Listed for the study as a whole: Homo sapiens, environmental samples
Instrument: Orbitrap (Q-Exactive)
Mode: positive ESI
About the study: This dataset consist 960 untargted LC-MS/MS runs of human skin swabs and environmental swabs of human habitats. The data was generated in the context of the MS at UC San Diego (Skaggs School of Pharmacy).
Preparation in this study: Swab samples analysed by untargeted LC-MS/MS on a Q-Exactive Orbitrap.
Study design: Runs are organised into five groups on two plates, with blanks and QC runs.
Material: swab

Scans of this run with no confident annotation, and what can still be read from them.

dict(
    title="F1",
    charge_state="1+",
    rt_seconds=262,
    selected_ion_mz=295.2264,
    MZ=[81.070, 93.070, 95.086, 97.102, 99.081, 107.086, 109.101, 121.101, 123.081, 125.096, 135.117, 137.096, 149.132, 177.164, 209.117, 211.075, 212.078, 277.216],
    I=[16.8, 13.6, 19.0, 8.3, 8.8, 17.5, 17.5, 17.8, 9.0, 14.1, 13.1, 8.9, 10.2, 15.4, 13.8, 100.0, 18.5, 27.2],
    ion=["C6H9+", "C7H9+", "C7H11+", "C7H13+", "C6H11O+", "C8H11+", "C8H13+", "C9H13+", "C8H11O+", "C8H13O+", "C10H15+", "C9H13O+", "C11H17+", "C13H21+", "C12H17O3+ (C6H14 lost)", "", "", "C18H29O2+ (H2O lost)"]
)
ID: C18H31O3+; most likely C18H30O3 as [M+H]+. No structure assigned.

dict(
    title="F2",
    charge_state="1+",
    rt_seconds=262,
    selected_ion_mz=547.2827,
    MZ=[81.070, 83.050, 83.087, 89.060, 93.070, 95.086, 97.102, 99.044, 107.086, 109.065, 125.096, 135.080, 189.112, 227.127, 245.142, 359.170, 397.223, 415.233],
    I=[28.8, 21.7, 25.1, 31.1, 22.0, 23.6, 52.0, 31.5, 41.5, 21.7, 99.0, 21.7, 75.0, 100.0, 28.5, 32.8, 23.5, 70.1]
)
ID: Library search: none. Formula candidates: C29H43N2O6S+ (91% of fragment height). Low-mass fragments fit 125.096 C8H13O+, 109.065 C7H9O+, 107.086 C8H11+, 99.044 C5H7O2+, 97.102 C7H13+, 95.086 C7H11+, 93.070 C7H9+, 89.060 C4H9O2+, 83.050 C5H7O+, 81.070 C6H9+. Possible markers: 89.060 (polyethylene glycol unit).

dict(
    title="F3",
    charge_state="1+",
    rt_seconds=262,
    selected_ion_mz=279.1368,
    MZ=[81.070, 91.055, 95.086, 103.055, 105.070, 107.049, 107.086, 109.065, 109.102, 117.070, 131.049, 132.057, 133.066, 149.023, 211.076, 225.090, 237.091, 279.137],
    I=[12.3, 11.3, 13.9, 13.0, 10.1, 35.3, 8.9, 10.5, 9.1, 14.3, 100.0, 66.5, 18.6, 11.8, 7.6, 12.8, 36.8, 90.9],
    ion=["C6H9+", "C7H7+", "C7H11+", "C8H7+", "C8H9+", "C7H7O+", "C8H11+", "C7H9O+", "C8H13+", "C9H9+", "C9H7O+", "C9H8O+•", "C9H9O+", "", "C14H11O2+ (C5H8 lost)", "C15H13O2+ (C4H6 lost)", "C16H13O2+ (C3H6 lost)", "C19H19O2+ precursor"]
)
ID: Ion formula probably C19H19O2+.

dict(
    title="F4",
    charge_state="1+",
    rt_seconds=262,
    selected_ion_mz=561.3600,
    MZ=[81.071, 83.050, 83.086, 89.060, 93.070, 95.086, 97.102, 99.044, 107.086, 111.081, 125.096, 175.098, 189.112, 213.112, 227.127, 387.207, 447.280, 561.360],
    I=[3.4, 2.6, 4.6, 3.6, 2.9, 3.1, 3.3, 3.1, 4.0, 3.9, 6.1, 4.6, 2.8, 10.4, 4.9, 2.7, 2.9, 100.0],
    ion=["C6H9+", "C5H7O+", "C6H11+", "C4H9O2+", "C7H9+", "C7H11+", "C7H13+", "C5H7O2+", "C8H11+", "C7H11O+", "C8H13O+", "", "C9H17O4+", "C11H17O4+", "C12H19O4+", "", "", "C27H54NaO10+ precursor"]
)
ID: C27H54NaO10+; most likely C27H54O10 as [M+Na]+. No structure assigned. This ion alone may not settle the call.

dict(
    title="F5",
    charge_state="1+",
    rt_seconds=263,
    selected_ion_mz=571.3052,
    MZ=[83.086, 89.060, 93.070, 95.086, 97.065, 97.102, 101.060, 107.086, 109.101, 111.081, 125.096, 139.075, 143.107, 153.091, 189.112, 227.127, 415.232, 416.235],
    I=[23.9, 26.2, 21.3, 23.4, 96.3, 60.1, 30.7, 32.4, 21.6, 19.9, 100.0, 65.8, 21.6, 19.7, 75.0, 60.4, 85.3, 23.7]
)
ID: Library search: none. No confident formula. Low-mass fragments fit 143.107 C8H15O2+, 125.096 C8H13O+, 111.081 C7H11O+, 109.101 C8H13+, 107.086 C8H11+, 101.060 C5H9O2+, 97.102 C7H13+, 97.065 C6H9O+, 95.086 C7H11+, 93.070 C7H9+, 89.060 C4H9O2+, 83.086 C6H11+. Possible markers: 89.060 (polyethylene glycol unit).

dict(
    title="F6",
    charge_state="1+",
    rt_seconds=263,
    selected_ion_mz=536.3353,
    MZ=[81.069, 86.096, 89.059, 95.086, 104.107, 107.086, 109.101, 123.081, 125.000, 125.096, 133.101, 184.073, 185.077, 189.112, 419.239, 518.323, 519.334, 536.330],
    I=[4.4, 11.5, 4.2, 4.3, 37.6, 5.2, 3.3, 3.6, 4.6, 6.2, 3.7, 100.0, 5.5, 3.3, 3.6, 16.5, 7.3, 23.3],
    ion=["C6H9+", "C5H12N+", "C4H9O2+", "C7H11+", "C5H14NO+", "C8H11+", "", "", "C2H6O4P+", "C8H13O+", "", "C5H15NO4P+", "", "", "", "C26H49NO7P+ (H2O lost)", "", "C26H51NO8P+ precursor"]
)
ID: A weak lead: LPC 18:2;O, C26H50NO8P, [M+H]+.

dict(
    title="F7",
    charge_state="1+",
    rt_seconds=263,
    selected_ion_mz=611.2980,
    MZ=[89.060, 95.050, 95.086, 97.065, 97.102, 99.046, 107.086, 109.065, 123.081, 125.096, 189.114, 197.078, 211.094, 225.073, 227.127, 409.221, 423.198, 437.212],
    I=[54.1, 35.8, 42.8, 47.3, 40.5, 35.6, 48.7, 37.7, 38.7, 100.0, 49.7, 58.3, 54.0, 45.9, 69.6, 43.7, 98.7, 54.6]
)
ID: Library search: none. No confident formula. Low-mass fragments fit 125.096 C8H13O+, 123.081 C8H11O+, 109.065 C7H9O+, 107.086 C8H11+, 97.102 C7H13+, 97.065 C6H9O+, 95.086 C7H11+, 95.050 C6H7O+, 89.060 C4H9O2+. Possible markers: 89.060 (polyethylene glycol unit).

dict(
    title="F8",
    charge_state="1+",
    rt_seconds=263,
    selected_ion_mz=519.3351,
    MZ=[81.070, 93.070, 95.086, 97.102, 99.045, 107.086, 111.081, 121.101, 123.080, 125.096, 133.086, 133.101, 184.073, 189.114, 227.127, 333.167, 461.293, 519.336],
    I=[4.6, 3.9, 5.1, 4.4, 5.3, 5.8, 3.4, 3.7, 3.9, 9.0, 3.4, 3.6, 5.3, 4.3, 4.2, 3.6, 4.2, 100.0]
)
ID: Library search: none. No confident formula. Low-mass fragments fit 125.096 C8H13O+, 123.080 C8H11O+, 121.101 C9H13+, 111.081 C7H11O+, 107.086 C8H11+, 99.045 C5H7O2+, 97.102 C7H13+, 95.086 C7H11+, 93.070 C7H9+, 81.070 C6H9+.
